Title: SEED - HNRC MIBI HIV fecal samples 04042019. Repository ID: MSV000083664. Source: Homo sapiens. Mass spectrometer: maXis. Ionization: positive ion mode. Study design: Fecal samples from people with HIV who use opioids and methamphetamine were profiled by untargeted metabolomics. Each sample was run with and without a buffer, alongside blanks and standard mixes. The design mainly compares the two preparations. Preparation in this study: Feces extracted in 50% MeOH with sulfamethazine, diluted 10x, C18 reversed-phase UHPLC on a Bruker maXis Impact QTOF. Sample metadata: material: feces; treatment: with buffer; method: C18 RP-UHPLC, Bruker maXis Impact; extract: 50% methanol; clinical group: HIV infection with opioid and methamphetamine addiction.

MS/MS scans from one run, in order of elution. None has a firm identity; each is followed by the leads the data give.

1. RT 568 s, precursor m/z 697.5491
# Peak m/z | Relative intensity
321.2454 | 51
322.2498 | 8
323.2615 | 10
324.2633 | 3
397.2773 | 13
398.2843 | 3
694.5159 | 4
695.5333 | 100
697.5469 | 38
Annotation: Tentative composition C44H73O6+. A better scan would help confirm this.

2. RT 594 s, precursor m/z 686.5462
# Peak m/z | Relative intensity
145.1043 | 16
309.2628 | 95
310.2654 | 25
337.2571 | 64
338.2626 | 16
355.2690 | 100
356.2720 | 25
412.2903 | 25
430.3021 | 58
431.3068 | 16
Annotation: Ion C42H72NO6+, likely [M+H]+ of C42H71NO6; structure open.

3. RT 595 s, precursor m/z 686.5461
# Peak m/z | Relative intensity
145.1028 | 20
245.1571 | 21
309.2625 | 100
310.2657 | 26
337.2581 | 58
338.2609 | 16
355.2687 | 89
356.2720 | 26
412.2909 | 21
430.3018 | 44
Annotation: Ion C42H72NO6+, likely [M+H]+ of C42H71NO6; structure open.

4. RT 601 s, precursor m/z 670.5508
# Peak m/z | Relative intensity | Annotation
158.0833 | 13 | C7H12NO3+
201.1655 | 16 | C15H21+
215.1826 | 14 | 
243.1793 | 7 | 
243.2142 | 8 | 
321.2629 | 16 | C17H37O5+
339.2729 | 38 | 
340.2777 | 10 | 
414.3053 | 100 | C26H40NO3+
415.3096 | 29 | 
Annotation: [M+H-H2O]+ of C42H73NO6; a weak lead is CCCCCCCCCCCCCCCC(=O)OC1CCC2(C)C(CCC3C2CC(O)C2(C)C(C(C)CCC(=O)NCC(=O)O)CCC32)C1 or something close to it.
Candidates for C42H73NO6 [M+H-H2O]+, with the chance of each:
  0.55 CCCCCCCCCCCCCCCC(=O)OC1CCC2(C)C(CCC3C2CC(O)C2(C)C(C(C)CCC(=O)NCC(=O)O)CCC32)C1
  0.45 none of these

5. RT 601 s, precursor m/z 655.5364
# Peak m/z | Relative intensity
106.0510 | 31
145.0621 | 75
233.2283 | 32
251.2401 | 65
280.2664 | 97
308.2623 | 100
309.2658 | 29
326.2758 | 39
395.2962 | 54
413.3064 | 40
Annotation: Tentative composition C42H71O5+. A better scan would help confirm this. Much of the strong signal is not assigned to this ion.

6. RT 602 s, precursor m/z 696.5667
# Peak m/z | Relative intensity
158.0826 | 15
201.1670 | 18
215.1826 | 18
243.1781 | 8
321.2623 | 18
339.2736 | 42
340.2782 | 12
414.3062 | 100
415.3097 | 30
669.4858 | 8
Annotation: Tentative composition C44H74NO5+. Much of the strong signal is not assigned to this ion.

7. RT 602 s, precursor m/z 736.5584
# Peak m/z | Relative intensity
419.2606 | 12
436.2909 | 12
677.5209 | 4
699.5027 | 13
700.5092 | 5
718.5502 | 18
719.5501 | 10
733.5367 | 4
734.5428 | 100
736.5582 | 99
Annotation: Tentative composition C44H75NNaO6+. A better scan would help confirm this.

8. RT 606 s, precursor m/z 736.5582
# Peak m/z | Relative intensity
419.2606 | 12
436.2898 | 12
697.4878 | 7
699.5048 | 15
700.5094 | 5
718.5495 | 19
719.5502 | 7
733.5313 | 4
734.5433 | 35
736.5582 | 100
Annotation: Tentative composition C44H75NNaO6+. A better scan would help confirm this.

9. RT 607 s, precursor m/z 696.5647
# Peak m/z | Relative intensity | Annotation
158.0829 | 14 | C7H12NO3+
215.1842 | 16 | 
321.2619 | 11 | 
339.2726 | 23 | C24H35O+
341.2881 | 15 | C24H37O+
414.3037 | 100 | C26H40NO3+
415.3084 | 31 | 
416.3184 | 33 | C26H42NO3+
417.3255 | 11 | 
669.4857 | 14 | 
Annotation: Tentative composition C44H74NO5+. A better scan would help confirm this.
Candidates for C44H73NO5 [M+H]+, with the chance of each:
  0.20 CCCCCC=CCC=CCCCCCCCC(=O)OC1CCC2(C)C(CCC3C2CCC2(C)C(C(C)CCC(=O)NCC(=O)O)CCC32)C1
  0.80 none of these

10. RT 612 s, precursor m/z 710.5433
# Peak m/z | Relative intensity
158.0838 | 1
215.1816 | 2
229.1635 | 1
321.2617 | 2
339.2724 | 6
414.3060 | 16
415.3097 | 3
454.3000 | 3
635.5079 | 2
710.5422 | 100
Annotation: Tentative composition C44H72NO6+.

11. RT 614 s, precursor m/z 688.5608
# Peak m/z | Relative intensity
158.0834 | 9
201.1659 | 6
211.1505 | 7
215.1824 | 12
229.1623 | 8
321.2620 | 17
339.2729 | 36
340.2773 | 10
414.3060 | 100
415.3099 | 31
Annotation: Tentative composition C42H74NO6+. Much of the strong signal is not assigned to this ion.

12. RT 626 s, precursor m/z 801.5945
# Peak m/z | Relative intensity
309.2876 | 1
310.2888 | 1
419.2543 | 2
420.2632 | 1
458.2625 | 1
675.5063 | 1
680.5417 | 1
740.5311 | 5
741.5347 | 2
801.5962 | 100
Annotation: Tentative composition C46H82NaO9+. Another ion of the same compound would help confirm this.

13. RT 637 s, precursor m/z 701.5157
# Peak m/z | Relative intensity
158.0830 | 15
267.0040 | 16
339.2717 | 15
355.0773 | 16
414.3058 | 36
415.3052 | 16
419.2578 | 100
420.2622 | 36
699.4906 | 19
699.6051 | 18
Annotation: Tentative composition C44H70NaO5+. Another ion of the same compound would help confirm this.

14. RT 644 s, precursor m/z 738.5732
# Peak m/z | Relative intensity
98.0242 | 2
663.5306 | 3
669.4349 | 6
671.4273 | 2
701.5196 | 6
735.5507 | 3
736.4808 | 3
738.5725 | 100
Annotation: Tentative composition C44H77NNaO6+. Another ion of the same compound would help confirm this.

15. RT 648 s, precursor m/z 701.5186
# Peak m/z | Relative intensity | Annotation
327.2328 | 2 | 
341.0236 | 2 | 
355.0741 | 4 | 
414.3086 | 3 | 
417.2401 | 7 | C26H34NaO3+
419.2587 | 24 | 
420.2632 | 8 | 
429.0941 | 2 | 
449.2899 | 3 | 
701.5159 | 100 | precursor
Annotation: Tentative composition C44H70NaO5+. A better scan would help confirm this.
